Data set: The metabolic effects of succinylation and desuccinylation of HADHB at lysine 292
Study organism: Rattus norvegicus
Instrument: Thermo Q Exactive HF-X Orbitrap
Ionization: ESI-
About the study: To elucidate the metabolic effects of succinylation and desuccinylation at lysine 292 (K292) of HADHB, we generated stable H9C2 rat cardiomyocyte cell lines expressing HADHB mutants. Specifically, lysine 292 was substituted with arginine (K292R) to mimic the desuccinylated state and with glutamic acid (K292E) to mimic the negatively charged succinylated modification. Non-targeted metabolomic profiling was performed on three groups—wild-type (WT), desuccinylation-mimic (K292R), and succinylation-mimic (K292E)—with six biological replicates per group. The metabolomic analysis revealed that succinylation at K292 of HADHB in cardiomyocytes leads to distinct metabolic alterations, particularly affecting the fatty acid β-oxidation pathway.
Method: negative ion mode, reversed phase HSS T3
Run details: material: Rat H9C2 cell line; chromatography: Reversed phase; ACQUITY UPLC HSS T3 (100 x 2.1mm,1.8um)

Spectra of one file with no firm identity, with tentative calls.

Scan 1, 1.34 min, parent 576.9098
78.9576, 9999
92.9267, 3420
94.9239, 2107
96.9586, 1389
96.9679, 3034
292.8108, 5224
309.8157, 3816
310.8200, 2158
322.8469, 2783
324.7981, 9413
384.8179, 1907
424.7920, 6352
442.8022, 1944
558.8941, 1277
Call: Reads as inorganic or metal-containing ion.

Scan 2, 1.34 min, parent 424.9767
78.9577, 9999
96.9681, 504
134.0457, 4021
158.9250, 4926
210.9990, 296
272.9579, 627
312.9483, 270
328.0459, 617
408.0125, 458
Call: Likely Uridine 5'-diphosphate, O=c1ccn(C2OC(COP(=O)(O)OP(=O)(O)O)C(O)C2O)c(=O)[nH]1 (C9H14N2O12P2, [M+Na-2H]-). Likely class: Pyrimidine nucleotides. Another ion of the same compound would help confirm this.
Peaks:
78.9577 O3P- metaphosphate
96.9681 H2O4P- dihydrogen phosphate
134.0457 C4H8NO4-

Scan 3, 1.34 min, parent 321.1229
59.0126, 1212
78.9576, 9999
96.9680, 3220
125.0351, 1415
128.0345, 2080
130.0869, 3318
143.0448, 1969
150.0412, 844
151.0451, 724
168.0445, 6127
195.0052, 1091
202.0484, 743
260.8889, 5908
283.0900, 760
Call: Small ions: 143.0448 C5H7N2O3-, 130.0869 C6H12NO2-, 128.0345 C5H6NO3-, 125.0351 C5H5N2O2-. No confident formula. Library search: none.
